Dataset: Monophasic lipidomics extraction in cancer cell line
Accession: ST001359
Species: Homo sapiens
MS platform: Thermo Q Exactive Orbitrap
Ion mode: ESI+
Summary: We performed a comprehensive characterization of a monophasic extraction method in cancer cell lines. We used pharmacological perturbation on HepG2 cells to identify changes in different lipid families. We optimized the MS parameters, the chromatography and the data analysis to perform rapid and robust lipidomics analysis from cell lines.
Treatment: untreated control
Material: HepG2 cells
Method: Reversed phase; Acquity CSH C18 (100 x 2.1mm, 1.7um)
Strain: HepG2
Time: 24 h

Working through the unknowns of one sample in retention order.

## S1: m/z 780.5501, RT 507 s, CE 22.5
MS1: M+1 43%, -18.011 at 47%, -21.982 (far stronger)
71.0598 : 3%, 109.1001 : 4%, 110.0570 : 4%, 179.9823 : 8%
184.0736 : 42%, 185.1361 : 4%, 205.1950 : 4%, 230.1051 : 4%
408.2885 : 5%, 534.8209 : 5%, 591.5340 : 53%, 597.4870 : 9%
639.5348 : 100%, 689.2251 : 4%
Ion formula C44H79NO8P+; adduct and structure open. Class: Glycerophospholipids. A better scan would help confirm this. Confidence 0.92.
Fragment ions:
  m/z 639.5348 C42H71O4+ (loss of C2H8NO4P)
  m/z 591.5340 C38H71O4+ (loss of C6H8NO4P)
  m/z 184.0736 C5H15NO4P+

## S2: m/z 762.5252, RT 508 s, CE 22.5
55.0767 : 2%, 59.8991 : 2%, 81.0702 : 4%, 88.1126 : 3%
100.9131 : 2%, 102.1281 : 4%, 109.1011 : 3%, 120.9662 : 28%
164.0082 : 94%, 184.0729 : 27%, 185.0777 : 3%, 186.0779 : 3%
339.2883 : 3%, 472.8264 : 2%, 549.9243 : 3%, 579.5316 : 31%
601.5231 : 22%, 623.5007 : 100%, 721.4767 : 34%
Tentative composition C40H77NO10P+. A better scan would help confirm this. The spectrum may be mixed.

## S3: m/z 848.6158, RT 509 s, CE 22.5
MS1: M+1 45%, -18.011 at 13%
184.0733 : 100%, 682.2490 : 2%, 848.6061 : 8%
Tentative composition C49H87NO8P+. Confidence 0.82.
Fragment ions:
  m/z 848.6061 C49H87NO8P+ (precursor)
  m/z 184.0733 C5H15NO4P+

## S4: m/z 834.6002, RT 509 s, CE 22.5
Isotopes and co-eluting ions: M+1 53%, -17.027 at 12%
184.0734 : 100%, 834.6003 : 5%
Ion C48H85NO8P+, likely [M+H]+ of C48H84NO8P; structure open. Class: Glycerophospholipids. Confidence 0.87.
Fragment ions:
  m/z 834.6003 C48H85NO8P+ (precursor)
  m/z 184.0734 C5H15NO4P+

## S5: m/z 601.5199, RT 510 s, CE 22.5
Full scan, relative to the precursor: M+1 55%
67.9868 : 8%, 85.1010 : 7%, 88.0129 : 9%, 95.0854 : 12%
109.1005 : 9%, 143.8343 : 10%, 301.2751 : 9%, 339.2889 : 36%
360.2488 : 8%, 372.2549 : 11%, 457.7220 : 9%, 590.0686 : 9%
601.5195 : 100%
Tentative composition C39H69O4+.
Fragment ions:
  m/z 601.5195 C39H69O4+ (precursor)
  m/z 339.2889 C21H39O3+
  m/z 301.2751 C18H37O3+
  m/z 109.1005 C8H13+
  m/z 95.0854 C7H11+
  m/z 85.1010 C6H13+

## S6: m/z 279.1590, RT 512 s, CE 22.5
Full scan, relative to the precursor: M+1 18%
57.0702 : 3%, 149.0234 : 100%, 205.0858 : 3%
Ion C16H23O4+, likely [M+H]+ of C16H22O4; structure open. Class: Benzene and substituted derivatives. Confidence 0.73.
Fragment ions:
  m/z 149.0234 C8H5O3+ (loss of C8H18O)
Candidates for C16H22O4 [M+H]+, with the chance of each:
  Dibutyl phthalate, CCCCOC(=O)c1ccccc1C(=O)OCCCC, p=0.44
  Diisobutyl phthalate, CC(C)COC(=O)c1ccccc1C(=O)OCC(C)C, p=0.09
  Butyl isobutyl phthalate, CCCCOC(=O)c1ccccc1C(=O)OCC(C)C, p=0.07
  Octyl hydrogen phthalate, CCCCCCCCOC(=O)c1ccccc1C(=O)O, p=0.05
  other, p=0.35

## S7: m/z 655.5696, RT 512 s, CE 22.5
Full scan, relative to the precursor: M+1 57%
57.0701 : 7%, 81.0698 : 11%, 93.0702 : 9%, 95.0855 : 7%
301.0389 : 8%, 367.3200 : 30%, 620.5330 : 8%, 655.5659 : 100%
Tentative composition C43H75O4+.
Fragment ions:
  m/z 655.5659 C43H75O4+ (precursor)
  m/z 367.3200 C23H43O3+
  m/z 95.0855 C7H11+
  m/z 93.0702 C7H9+
  m/z 81.0698 C6H9+
  m/z 57.0701 C4H9+

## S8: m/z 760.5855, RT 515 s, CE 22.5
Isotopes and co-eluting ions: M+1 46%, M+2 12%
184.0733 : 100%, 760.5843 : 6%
Ion C42H83NO8P+, likely [M+H]+ of C42H82NO8P; structure open. Class: Glycerophospholipids. Confidence 0.91.
Fragment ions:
  m/z 760.5843 C42H83NO8P+ (precursor)
  m/z 184.0733 C5H15NO4P+

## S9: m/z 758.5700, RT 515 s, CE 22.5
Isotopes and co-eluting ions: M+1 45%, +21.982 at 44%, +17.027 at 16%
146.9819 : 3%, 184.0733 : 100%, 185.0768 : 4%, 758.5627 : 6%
A weak lead: PC 34:2, C42H80NO8P, [M+H]+. Confidence 0.54.
Fragment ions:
  m/z 758.5627 C42H81NO8P+ (precursor)
  m/z 184.0733 C5H15NO4P+

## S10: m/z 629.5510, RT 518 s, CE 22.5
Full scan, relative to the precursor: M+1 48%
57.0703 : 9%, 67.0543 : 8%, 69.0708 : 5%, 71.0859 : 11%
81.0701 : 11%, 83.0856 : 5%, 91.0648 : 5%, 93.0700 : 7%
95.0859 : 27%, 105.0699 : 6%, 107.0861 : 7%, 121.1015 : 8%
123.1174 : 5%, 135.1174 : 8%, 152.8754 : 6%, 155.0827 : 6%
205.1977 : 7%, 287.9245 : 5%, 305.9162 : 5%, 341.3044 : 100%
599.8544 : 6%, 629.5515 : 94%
Tentative composition C41H73O4+. Confidence 0.74.
Fragment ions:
  m/z 629.5515 C41H73O4+ (precursor)
  m/z 341.3044 C21H41O3+
  m/z 135.1174 C10H15+
  m/z 123.1174 C9H15+
  m/z 121.1015 C9H13+
  m/z 107.0861 C8H11+
  m/z 105.0699 C8H9+
  m/z 95.0859 C7H11+
  m/z 93.0700 C7H9+
  m/z 83.0856 C6H11+
  m/z 81.0701 C6H9+
  m/z 71.0859 C5H11+
  m/z 69.0708 C5H9+
  m/z 67.0543 C5H7+
  m/z 57.0703 C4H9+

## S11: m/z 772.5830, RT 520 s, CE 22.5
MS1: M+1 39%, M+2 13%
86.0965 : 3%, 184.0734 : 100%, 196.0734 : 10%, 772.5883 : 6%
Tentative composition C43H83NO8P+. Confidence 0.85.
Fragment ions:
  m/z 772.5883 C43H83NO8P+ (precursor)
  m/z 196.0734 C6H15NO4P+
  m/z 184.0734 C5H15NO4P+

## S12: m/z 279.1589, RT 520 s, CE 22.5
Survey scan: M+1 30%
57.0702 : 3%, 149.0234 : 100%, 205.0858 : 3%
Ion C16H23O4+, likely [M+H]+ of C16H22O4; structure open. Class: Benzene and substituted derivatives. Confidence 0.77.
Fragment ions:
  m/z 149.0234 C8H5O3+ (loss of C8H18O)
Candidates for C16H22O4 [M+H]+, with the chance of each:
  Dibutyl phthalate, CCCCOC(=O)c1ccccc1C(=O)OCCCC, p=0.41
  Diisobutyl phthalate, CC(C)COC(=O)c1ccccc1C(=O)OCC(C)C, p=0.09
  Butyl isobutyl phthalate, CCCCOC(=O)c1ccccc1C(=O)OCC(C)C, p=0.07
  Octyl hydrogen phthalate, CCCCCCCCOC(=O)c1ccccc1C(=O)O, p=0.06
  other, p=0.37

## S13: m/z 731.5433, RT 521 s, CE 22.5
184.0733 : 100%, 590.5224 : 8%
Ion formula C40H77NO8P+; adduct and structure open. Class: Glycerophospholipids. The selected precursor is its M+1 isotope peak. Confidence 0.97. The spectrum may be mixed.

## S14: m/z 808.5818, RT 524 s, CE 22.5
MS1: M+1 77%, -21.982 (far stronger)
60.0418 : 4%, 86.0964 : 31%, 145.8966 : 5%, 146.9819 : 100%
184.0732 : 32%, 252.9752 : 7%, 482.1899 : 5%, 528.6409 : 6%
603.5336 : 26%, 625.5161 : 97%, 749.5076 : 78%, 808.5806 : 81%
Ion C44H84NNaO8P+, likely [M+Na]+ of C44H84NO8P; structure open. Class: Glycerophospholipids. Confidence 0.71.
Fragment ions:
  m/z 808.5806 C44H84NNaO8P+ (precursor)
  m/z 749.5076 C41H75NaO8P+ (loss of C3H9N)
  m/z 146.9819 C2H5NaO4P+
  m/z 86.0964 C5H12N+

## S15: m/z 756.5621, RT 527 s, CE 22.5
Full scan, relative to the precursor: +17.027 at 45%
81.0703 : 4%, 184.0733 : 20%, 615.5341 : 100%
Formula candidates: C42H78NO10+ (score 0.57, explains 96%). If right, neutral C42H77NO10, [M+H]+.

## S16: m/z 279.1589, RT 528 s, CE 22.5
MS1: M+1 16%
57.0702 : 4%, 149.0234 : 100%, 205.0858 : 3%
Ion C16H23O4+, likely [M+H]+ of C16H22O4; structure open. Class: Benzene and substituted derivatives. Confidence 0.72.
Fragment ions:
  m/z 149.0234 C8H5O3+ (loss of C8H18O)
Candidates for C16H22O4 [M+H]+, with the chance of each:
  Dibutyl phthalate, CCCCOC(=O)c1ccccc1C(=O)OCCCC, p=0.44
  Diisobutyl phthalate, CC(C)COC(=O)c1ccccc1C(=O)OCC(C)C, p=0.08
  Butyl isobutyl phthalate, CCCCOC(=O)c1ccccc1C(=O)OCC(C)C, p=0.07
  Octyl hydrogen phthalate, CCCCCCCCOC(=O)c1ccccc1C(=O)O, p=0.06
  other, p=0.35

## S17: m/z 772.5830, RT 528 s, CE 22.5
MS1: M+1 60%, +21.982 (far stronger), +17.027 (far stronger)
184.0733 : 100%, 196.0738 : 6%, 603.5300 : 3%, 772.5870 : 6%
Ion C43H83NO8P+, likely [M+H]+ of C43H82NO8P; structure open. Class: Glycerophospholipids. Confidence 0.95.
Fragment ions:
  m/z 772.5870 C43H83NO8P+ (precursor)
  m/z 196.0738 C6H15NO4P+
  m/z 184.0733 C5H15NO4P+

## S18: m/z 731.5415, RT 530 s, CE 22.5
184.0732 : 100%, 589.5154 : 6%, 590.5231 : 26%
Ion formula C40H77NO8P+; adduct and structure open. Class: Glycerophospholipids. The selected precursor is its M+1 isotope peak. Confidence 0.95. The spectrum may be mixed.

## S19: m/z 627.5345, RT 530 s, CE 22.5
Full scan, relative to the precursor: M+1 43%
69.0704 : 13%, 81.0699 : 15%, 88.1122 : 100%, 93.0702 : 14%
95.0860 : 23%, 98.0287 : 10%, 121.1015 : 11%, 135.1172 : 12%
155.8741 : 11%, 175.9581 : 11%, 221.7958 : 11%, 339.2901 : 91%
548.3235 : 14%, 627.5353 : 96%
Tentative composition C39H72NaO4+. Another ion of the same compound would help confirm this. Confidence 0.85.
Fragment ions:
  m/z 627.5353 C39H72NaO4+ (precursor)
  m/z 339.2901 C21H39O3+
  m/z 135.1172 C10H15+
  m/z 121.1015 C9H13+
  m/z 95.0860 C7H11+
  m/z 93.0702 C7H9+
  m/z 81.0699 C6H9+
  m/z 69.0704 C5H9+
